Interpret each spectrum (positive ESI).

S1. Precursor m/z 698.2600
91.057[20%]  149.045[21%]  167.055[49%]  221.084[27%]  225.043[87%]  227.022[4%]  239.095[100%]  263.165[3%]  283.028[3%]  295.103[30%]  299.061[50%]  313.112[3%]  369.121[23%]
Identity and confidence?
Reads as siloxane background ion. It comes off at 6.7 min.

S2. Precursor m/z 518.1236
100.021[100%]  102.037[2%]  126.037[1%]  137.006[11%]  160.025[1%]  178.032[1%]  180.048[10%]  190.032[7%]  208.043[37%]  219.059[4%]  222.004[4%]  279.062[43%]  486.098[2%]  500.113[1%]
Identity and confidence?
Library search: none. No confident formula. It comes off at 5.4 min.

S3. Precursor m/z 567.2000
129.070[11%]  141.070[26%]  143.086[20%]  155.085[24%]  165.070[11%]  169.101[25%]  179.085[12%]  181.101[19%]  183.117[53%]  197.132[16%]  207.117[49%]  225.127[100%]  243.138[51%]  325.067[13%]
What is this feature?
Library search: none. Candidate ion formulas, none certain: C34H31O8+ 0.44. Small ions: 169.101 C13H13+, 155.085 C12H11+, 143.086 C11H11+, 141.070 C11H9+, 129.070 C10H9+. It comes off at 5.5 min.

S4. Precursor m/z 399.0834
100.022[7%] [C4H6NS+]  147.044[18%] [C9H7O2+]  160.076[11%] [C10H10NO+]  176.071[20%] [C10H10NO2+]  178.032[30%] [C9H8NOS+]  178.086[17%] [C10H12NO2+]  190.032[28%] [C10H8NOS+]  219.059[93%] [C11H11N2OS+]  222.004[100%] [C10H8NOS2+]  222.058[28%] [C11H12NO2S+]  224.020[5%] [C10H10NOS2+]  236.020[5%] [C11H10NOS2+]  282.057[5%] [C16H12NO2S+]  399.083[55%] [precursor]
Identity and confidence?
Ion C20H19N2O3S2+, likely [M+H]+ of C20H18N2O3S2; structure open. It comes off at 5.3 min.

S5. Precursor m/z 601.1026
137.006[11%] [C7H5OS+]  190.032[100%] [C10H8NOS+]  205.043[7%] [C10H9N2OS+]  208.043[12%] [C10H10NO2S+]  295.053[7%]  311.030[11%] [C16H11N2OS2+]  336.080[8%] [C18H14N3O2S+]  365.041[19%]  367.057[7%]  379.057[4%]  394.068[54%]  430.068[11%] [C23H16N3O2S2+]  448.078[17%] [C23H18N3O3S2+]  601.103[32%] [precursor]
Identity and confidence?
Ion formula probably C30H25N4O4S3+. A better scan would help confirm this. It comes off at 5.4 min.

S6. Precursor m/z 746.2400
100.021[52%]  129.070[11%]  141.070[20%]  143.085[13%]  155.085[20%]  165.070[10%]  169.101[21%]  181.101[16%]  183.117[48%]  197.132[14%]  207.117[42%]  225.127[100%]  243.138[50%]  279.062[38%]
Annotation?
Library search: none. No confident formula. Small ions: 169.101 C13H13+, 155.085 C12H11+, 143.085 C11H11+, 141.070 C11H9+, 129.070 C10H9+. It comes off at 5.7 min.

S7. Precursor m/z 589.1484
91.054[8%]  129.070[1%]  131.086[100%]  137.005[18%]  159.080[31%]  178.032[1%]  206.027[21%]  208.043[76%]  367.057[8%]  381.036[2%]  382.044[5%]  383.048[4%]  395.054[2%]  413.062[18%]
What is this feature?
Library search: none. Candidate ion formulas, none certain: C27H29N2O11S+ 0.17. Small ions: 131.086 C10H11+, 91.054 C7H7+. It comes off at 5.3 min.

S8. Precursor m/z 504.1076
100.021[100%] [C4H6NS+]  137.005[12%] [C7H5OS+]  175.087[3%]  178.032[3%]  180.048[10%] [C9H10NOS+]  190.032[8%] [C10H8NOS+]  208.043[40%] [C10H10NO2S+]  219.059[5%] [C11H11N2OS+]  222.005[3%]  265.047[3%]  279.062[44%] [C13H15N2OS2+]  305.041[2%]  486.090[2%]  504.108[3%] [precursor]
What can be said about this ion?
Ion C23H26N3O4S3+, likely [M+H]+ of C23H25N3O4S3; structure open. It comes off at 5.3 min.

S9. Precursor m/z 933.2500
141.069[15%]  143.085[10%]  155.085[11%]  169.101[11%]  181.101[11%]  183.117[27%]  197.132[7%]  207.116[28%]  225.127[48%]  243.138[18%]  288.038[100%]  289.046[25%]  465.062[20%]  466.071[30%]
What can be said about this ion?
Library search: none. No confident formula. Small ions: 169.101 C13H13+, 155.085 C12H11+, 143.085 C11H11+, 141.069 C11H9+. It comes off at 5.9 min.

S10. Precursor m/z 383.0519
108.094[3%]  111.029[3%]  120.044[16%] [C7H6NO+]  137.006[14%] [C7H5OS+]  190.032[60%] [C10H8NOS+]  222.021[13%] [C10H8NO3S+]  230.027[7%] [C12H8NO2S+]  232.043[4%] [C12H10NO2S+]  236.000[8%]  236.020[45%] [C11H10NOS2+]  264.015[17%] [C12H10NO2S2+]  327.141[3%]  365.041[21%] [C19H13N2O2S2+ loss of H2O]  383.052[100%] [precursor]
Annotation?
Ion C19H15N2O3S2+, likely [M+H]+ of C19H14N2O3S2; structure open. It comes off at 5.3 min.
Ranked candidates for C19H14N2O3S2 [M+H]+: O=C1N=C(c2ccccc2O)SC1Cc1csc(-c2ccccc2O)n1 (in silico) (0.08) | O=C1N=C(c2ccc(O)cc2)SC1Cc1csc(-c2ccc(O)cc2)n1 (in silico) (0.03) | other (0.89)

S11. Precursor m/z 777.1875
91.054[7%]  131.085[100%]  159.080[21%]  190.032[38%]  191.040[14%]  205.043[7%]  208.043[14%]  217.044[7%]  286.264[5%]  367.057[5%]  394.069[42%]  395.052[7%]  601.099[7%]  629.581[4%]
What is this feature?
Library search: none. No confident formula. Small ions: 131.085 C10H11+, 91.054 C7H7+. It comes off at 5.7 min.

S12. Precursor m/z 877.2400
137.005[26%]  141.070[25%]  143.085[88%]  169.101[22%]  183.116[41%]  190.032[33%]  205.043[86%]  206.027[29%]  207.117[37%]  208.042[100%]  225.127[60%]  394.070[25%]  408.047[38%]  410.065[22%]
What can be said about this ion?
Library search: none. No confident formula. Small ions: 169.101 C13H13+, 143.085 C11H11+, 141.070 C11H9+. It comes off at 5.6 min.

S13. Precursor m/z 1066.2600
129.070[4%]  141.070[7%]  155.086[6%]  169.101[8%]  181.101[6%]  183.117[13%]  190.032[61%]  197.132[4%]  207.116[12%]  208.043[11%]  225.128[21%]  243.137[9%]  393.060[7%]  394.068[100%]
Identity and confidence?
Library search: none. No confident formula. Small ions: 169.101 C13H13+, 155.086 C12H11+, 141.070 C11H9+. It comes off at 5.8 min.

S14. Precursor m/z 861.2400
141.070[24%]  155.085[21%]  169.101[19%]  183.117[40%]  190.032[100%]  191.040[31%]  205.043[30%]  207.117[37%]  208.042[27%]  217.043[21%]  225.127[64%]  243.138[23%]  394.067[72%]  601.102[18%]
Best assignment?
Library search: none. No confident formula. Small ions: 169.101 C13H13+, 155.085 C12H11+, 141.070 C11H9+. It comes off at 5.7 min.

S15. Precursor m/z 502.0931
100.022[100%] [C4H6NS+]  137.005[25%] [C7H5OS+]  156.011[26%] [C6H6NO2S+]  178.032[31%] [C9H8NOS+]  180.048[27%] [C9H10NOS+]  190.032[78%] [C10H8NOS+]  192.048[21%] [C10H10NOS+]  208.043[48%] [C10H10NO2S+]  220.043[47%] [C11H10NO2S+]  265.046[39%] [C12H13N2OS2+]  277.046[42%] [C13H13N2OS2+]  301.046[20%] [C15H13N2OS2+]  305.041[87%]  484.082[47%] [C23H22N3O3S3+ loss of H2O]
What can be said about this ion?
Ion C23H24N3O4S3+, likely [M+H]+ of C23H23N3O4S3; structure open. It comes off at 5.3 min.

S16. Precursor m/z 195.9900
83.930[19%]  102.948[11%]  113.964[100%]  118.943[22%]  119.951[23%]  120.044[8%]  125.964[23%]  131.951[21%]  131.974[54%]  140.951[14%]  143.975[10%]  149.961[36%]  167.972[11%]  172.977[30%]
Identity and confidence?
Reads as inorganic or metal-containing ion. It comes off at 7.8 min.

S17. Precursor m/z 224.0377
86.990[2%]  90.948[3%]  105.000[4%] [C3H5O2S+]  113.964[25%] [C3NO2S+]  120.044[65%] [C7H6NO+]  131.974[10%] [C3H2NO3S+ loss of C7H8]  141.958[27%] [C4NO3S+ loss of C6H10]  153.959[2%]  155.974[9%]  159.969[26%]  177.957[6%]  178.032[42%] [C9H8NOS+ loss of CH2O2]  200.972[7%]  224.038[100%] [precursor]
Which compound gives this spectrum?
[M+H]+ of C10H9NO3S; best candidate, uncertain: Dihydroaeruginoic acid, O=C(O)C1CSC(c2ccccc2O)=N1. Likely class: Carboxylic acids and derivatives. It comes off at 6.1 min.
Ranked candidates for C10H9NO3S [M+H]+: Dihydroaeruginoic acid, O=C(O)C1CSC(c2ccccc2O)=N1 (0.66) | O=C(O)C1CSC(c2ccc(O)cc2)=N1 (0.04) | O=C(O)C1CN=C(c2cccc(O)c2)S1 (0.04) | O=C(O)C1CN=C(c2ccccc2O)S1 (0.03) | other (0.23)

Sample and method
Species: Pseudomonas
MS platform: Q Exactive
Study design: Bioactivity-guided fractionation of a crude Pseudomonas extract. The extract was separated by solid-phase extraction steps and numbered fractions, which were analysed by LC-MS/MS.
This injection: fraction: 5
Title: Fractions Pseudomonas
Accession: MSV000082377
